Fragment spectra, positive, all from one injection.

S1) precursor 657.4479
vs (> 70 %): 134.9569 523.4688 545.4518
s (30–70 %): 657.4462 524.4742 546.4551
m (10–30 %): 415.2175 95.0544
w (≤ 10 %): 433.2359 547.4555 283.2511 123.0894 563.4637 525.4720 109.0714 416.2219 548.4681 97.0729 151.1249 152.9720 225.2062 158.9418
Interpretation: Best ion formula, uncertain: C34H67NaO8P+. Retention time: 8.0 min.

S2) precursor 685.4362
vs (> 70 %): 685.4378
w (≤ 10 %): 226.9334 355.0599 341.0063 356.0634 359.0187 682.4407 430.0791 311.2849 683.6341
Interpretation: Best ion formula, uncertain: C42H63NaO4P+. This ion alone may not settle the call. Retention time: 9.0 min.

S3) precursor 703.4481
vs (> 70 %): 551.3270 495.2635 [C28H41NaO4P+] 607.3917 [C38H56O4P+]
s (30–70 %): 663.4530 194.9843
m (10–30 %): 439.2003 [C24H33NaO4P+]
w (≤ 10 %): 608.3922 509.4579 703.4492 [C42H65NaO5P+ (precursor)] 552.3359 664.4561 701.4005 496.2645
Interpretation: Best ion formula, uncertain: C42H65NaO5P+. Confidence 0.87. Retention time: 8.5 min.

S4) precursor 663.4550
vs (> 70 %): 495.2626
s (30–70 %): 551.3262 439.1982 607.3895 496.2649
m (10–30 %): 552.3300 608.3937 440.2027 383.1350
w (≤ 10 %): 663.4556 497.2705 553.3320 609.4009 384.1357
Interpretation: Ion formula C42H64O4P+; adduct and structure open. This scan alone may not settle the call. Retention time: 8.3 min.

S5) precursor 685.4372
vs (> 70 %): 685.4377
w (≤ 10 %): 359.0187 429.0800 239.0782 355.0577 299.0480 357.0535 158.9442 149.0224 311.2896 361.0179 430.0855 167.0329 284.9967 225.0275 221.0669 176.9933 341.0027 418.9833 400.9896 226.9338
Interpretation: Ion formula C42H63NaO4P+; adduct and structure open. This ion alone may not settle the call. Retention time: 8.9 min.

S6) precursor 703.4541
vs (> 70 %): 194.9841
m (10–30 %): 509.4536 [C30H62NaO4+] 703.4512 [C35H69NaO10P+ (precursor)]
w (≤ 10 %): 510.4570 701.4328 355.0610
Interpretation: Best ion formula, uncertain: C35H69NaO10P+. Retention time: 7.4 min.

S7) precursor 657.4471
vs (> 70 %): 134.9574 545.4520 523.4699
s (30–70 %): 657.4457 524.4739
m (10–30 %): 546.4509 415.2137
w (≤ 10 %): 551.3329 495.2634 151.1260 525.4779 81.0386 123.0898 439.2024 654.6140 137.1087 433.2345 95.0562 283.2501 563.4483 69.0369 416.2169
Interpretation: Best ion formula, uncertain: C34H67NaO8P+. Retention time: 7.4 min.

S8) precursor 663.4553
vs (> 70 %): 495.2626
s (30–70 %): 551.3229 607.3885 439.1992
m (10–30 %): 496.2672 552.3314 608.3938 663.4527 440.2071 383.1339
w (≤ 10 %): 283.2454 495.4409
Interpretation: Ion formula C42H64O4P+; adduct and structure open. This scan alone may not settle the call. Retention time: 7.5 min.

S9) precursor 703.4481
vs (> 70 %): 607.3907 551.3279 495.2626 [C28H41NaO4P+]
s (30–70 %): 663.4527
m (10–30 %): 439.1960 194.9836 701.4084
w (≤ 10 %): 608.3912 664.4580 496.2673 552.3263 703.4548 509.4565 510.4605
Interpretation: Best ion formula, uncertain: C42H65NaO5P+. Confidence 0.87. Retention time: 8.4 min.

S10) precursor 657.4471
vs (> 70 %): 134.9568 545.4521 [C33H62NaO4+] 523.4708
s (30–70 %): 657.4485 [C34H67NaO8P+ (precursor)] 546.4529
m (10–30 %): 524.4738 415.2197
w (≤ 10 %): 95.0559 152.9680 525.4768 433.2262 547.4621 207.1945 655.6023 97.0717 416.2355 151.1252
Interpretation: Best ion formula, uncertain: C34H67NaO8P+. Class: Glycerophospholipids. Confidence 0.61. Retention time: 8.0 min.
Possible structures for C34H67O8P [M+Na]+ (probability): CCCCCCCCCCCCCCC(=O)OCC(COP(=O)(O)OC)OC(=O)CCCCCCCCCCCCCC, p=21% | CCCCCCCCCCCCCCCC(=O)OC(COC(=O)CCCCCCCCCCCCC)COP(=O)(O)OC, p=15% | CCCCCCCCCCCCCCCCC(=O)OC(COC(=O)CCCCCCCCCCCC)COP(=O)(O)OC, p=11% | CCCCCCCCCCCCCCCC(=O)OCC(COP(=O)(O)OC)OC(=O)CCCCCCCCCCCCC, p=6% | CCCCCCCCCCCCCCCCCC(=O)OC(COC(=O)CCCCCCCCCCC)COP(=O)(O)OC, p=6% | not listed, p=41%

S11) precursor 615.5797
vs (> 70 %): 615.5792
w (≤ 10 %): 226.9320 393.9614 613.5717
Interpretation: Best ion formula, uncertain: C38H76N2NaO2+. This scan alone may not settle the call. Retention time: 9.0 min.

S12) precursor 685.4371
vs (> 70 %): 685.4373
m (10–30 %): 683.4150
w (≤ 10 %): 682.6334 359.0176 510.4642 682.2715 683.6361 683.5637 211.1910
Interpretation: Ion formula C42H63NaO4P+; adduct and structure open. This ion alone may not settle the call. Retention time: 8.2 min.

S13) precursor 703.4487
vs (> 70 %): 551.3264 [C32H49NaO4P+] 495.2630 [C28H41NaO4P+]
s (30–70 %): 607.3897 663.4570
m (10–30 %): 194.9835 439.1987 701.4067
w (≤ 10 %): 552.3306 608.4012 496.2691 509.4547
Interpretation: Best ion formula, uncertain: C42H65NaO5P+. Confidence 0.87. Retention time: 8.5 min.

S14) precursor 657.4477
vs (> 70 %): 134.9573 545.4524 [C33H62NaO4+] 523.4695 [C31H64NaO4+] 657.4467 [C34H67NaO8P+ (precursor)]
s (30–70 %): 546.4554 524.4717
m (10–30 %): 415.2151 495.2636 109.0744 95.0562 563.4660 [C33H64NaO5+] 551.3257
w (≤ 10 %): 547.4596 525.4805 123.0924 433.2267 137.1066 111.0882 151.1252 125.1089 81.0400 207.1933
Interpretation: Best ion formula, uncertain: C34H67NaO8P+. Class: Glycerophospholipids. Confidence 0.61. Retention time: 7.5 min.
Possible structures for C34H67O8P [M+Na]+ (probability): CCCCCCCCCCCCCCC(=O)OCC(COP(=O)(O)OC)OC(=O)CCCCCCCCCCCCCC, p=21% | CCCCCCCCCCCCCCCC(=O)OC(COC(=O)CCCCCCCCCCCCC)COP(=O)(O)OC, p=15% | CCCCCCCCCCCCCCCCC(=O)OC(COC(=O)CCCCCCCCCCCC)COP(=O)(O)OC, p=11% | CCCCCCCCCCCCCCCC(=O)OCC(COP(=O)(O)OC)OC(=O)CCCCCCCCCCCCC, p=6% | CCCCCCCCCCCCCCCCCC(=O)OC(COC(=O)CCCCCCCCCCC)COP(=O)(O)OC, p=6% | not listed, p=41%

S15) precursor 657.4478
vs (> 70 %): 134.9568 523.4692 [C31H64NaO4+]
s (30–70 %): 545.4528 [C33H62NaO4+] 657.4497 [C34H67NaO8P+ (precursor)] 546.4572 524.4709
m (10–30 %): 415.2135 123.0907 416.2193 525.4789
w (≤ 10 %): 109.0733 95.0564 152.9692 83.0536 547.4561 81.0381 125.1080 311.2800 433.2221
Interpretation: Best ion formula, uncertain: C34H67NaO8P+. Class: Glycerophospholipids. Confidence 0.61. Retention time: 8.1 min.
Possible structures for C34H67O8P [M+Na]+ (probability): CCCCCCCCCCCCCCC(=O)OCC(COP(=O)(O)OC)OC(=O)CCCCCCCCCCCCCC, p=21% | CCCCCCCCCCCCCCCC(=O)OC(COC(=O)CCCCCCCCCCCCC)COP(=O)(O)OC, p=15% | CCCCCCCCCCCCCCCCC(=O)OC(COC(=O)CCCCCCCCCCCC)COP(=O)(O)OC, p=11% | CCCCCCCCCCCCCCCC(=O)OCC(COP(=O)(O)OC)OC(=O)CCCCCCCCCCCCC, p=6% | CCCCCCCCCCCCCCCCCC(=O)OC(COC(=O)CCCCCCCCCCC)COP(=O)(O)OC, p=6% | not listed, p=41%

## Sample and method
Sample origin: Staphylococcus sp.
Acquired on: impact HD
Material: culture extract of skin isolate
Extract: SPE HLB, 100% MeOH elution
Setting: human skin isolate
Medium: TSB
Dataset: Human Skin Microbiome Isolates
Accession: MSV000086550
